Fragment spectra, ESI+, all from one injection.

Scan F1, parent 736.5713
strong (>30%): 736.5707 [C43H78NO8+ precursor] 575.5229 574.5176 [C37H68NO3+] 556.5067 [C37H66NO2+] 396.3474 [C24H46NO3+] 300.2911 [C18H38NO2+] 257.2259 [C19H29+]
medium (5-30%): 576.5234 557.5084 436.3759 [C27H50NO3+] 397.3487 301.2898 [C22H37+] 292.2625 [C19H34NO+] 276.2355 275.2354 [C19H31O+] 274.2531 [C19H32N+] 258.2291 226.1814 215.1773 173.1325 [C13H17+] 81.0707 [C6H9+] 60.0458
-> Probably HexCer 37:3;O3, C43H79NO9, as [M+H-H2O]+. Estimated probability 0.75. Eluted at 10.0 min.

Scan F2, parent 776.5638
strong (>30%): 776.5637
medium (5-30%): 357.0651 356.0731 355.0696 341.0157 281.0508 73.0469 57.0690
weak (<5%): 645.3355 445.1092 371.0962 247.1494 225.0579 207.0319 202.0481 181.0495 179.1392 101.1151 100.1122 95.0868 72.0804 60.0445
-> By mass alone: 100.1122 C6H14N+, 72.0804 C4H10N+, 60.0445 C2H6NO+, 57.0690 C4H9+. Eluted at 10.0 min.

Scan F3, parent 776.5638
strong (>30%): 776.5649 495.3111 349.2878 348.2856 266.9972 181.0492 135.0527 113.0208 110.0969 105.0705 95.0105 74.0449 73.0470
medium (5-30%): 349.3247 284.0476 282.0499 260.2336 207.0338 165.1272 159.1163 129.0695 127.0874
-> By mass alone: 159.1163 C12H15+, 129.0695 C10H9+, 127.0874 C6H11N2O+, 110.0969 C7H12N+, 105.0705 C8H9+. Eluted at 10.0 min.

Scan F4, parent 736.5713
strong (>30%): 736.5696 [C43H78NO8+ precursor] 575.5219 [C34H71O6+] 574.5170 [C37H68NO3+] 257.2262 [C19H29+]
medium (5-30%): 576.5212 559.5241 [C41H67+] 558.5176 [C41H66+•] 556.5021 [C41H64+•] 397.3495 396.3460 [C24H46NO3+] 378.3370 [C24H44NO2+] 300.2852 275.2372 [C19H31O+] 274.2495 258.2299 179.1777 123.1154 121.0645 [C8H9O+] 114.0907 [C6H12NO+] 100.0823 95.0839 81.0695 [C6H9+]
-> Probably HexCer 37:3;O3, C43H79NO9, as [M+H-H2O]+. Estimated probability 0.76. Eluted at 10.0 min.

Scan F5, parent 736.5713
strong (>30%): 95.0851 [C7H11+] 81.0697 [C6H9+]
medium (5-30%): 274.2507 208.2022 173.1322 [C13H17+] 159.1156 145.0994 131.0847 [C10H11+] 122.0966 [C8H12N+] 119.0857 [C9H11+] 117.0684 108.0804 [C7H10N+] 85.0273 83.0842 82.0653 [C5H8N+] 79.0537 [C6H7+] 71.0846 [C5H11+] 69.0698 [C5H9+] 67.0540 [C5H7+] 60.0448 [C2H6NO+] 57.0705 [C4H9+] 55.0546 [C4H7+]
-> Probably HexCer 37:3;O3, C43H79NO9, as [M+H-H2O]+. A better scan would help confirm this. Estimated probability 0.73. Eluted at 10.0 min.

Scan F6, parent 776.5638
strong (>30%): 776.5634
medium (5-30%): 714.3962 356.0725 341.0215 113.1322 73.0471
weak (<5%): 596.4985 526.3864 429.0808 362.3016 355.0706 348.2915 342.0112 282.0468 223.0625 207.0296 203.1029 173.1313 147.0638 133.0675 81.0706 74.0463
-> Best ion formula, uncertain: C45H79NO7P+. A better scan would help confirm this. Eluted at 10.0 min.

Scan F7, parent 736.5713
strong (>30%): 736.5698 [C43H78NO8+ precursor] 574.5170 [C37H68NO3+] 556.5067 [C37H66NO2+] 257.2264 [C19H29+]
medium (5-30%): 575.5244 [C34H71O6+] 558.5264 [C37H68NO2+] 557.5142 [C34H69O5+] 418.3655 397.3382 396.3443 303.2671 [C21H35O+] 260.2360 [C18H30N+] 243.2101 [C18H27+] 175.1464 159.1136 147.0643 [C6H11O4+] 135.1167 [C10H15+] 97.1013 [C7H13+] 95.0855 [C7H11+] 89.0591 81.0692 [C6H9+] 69.0688
-> A weak lead: HexCer 37:4;O2, C43H77NO8, [M+H]+. Estimated probability 0.60. Eluted at 10.0 min.

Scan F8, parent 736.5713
strong (>30%): 274.2532 [C19H32N+] 258.2290 257.2261 [C19H29+] 105.0686 95.0850 [C7H11+] 89.0597 81.0699 [C6H9+] 69.0703 [C5H9+] 60.0443 [C2H6NO+]
medium (5-30%): 300.2877 275.2543 260.2367 [C18H30N+] 243.2099 [C18H27+] 195.1498 179.1798 [C13H23+] 173.1300 161.1204 [C11H15N+•] 145.1002 [C11H13+] 131.0841 117.0684 102.0547 [C4H8NO2+] 79.0542 [C6H7+]
-> Probably HexCer 37:3;O3, C43H79NO9, as [M+H-H2O]+. A better scan would help confirm this. Estimated probability 0.73. Eluted at 10.0 min.

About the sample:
Organism or sample type: Tunicata
Acquired on: 6545 Q-TOF LC/MS
Preparation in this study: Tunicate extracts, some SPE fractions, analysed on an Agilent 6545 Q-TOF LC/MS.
Material: tunicate
Method: Agilent 6545 Q-TOF LC/MS
Study: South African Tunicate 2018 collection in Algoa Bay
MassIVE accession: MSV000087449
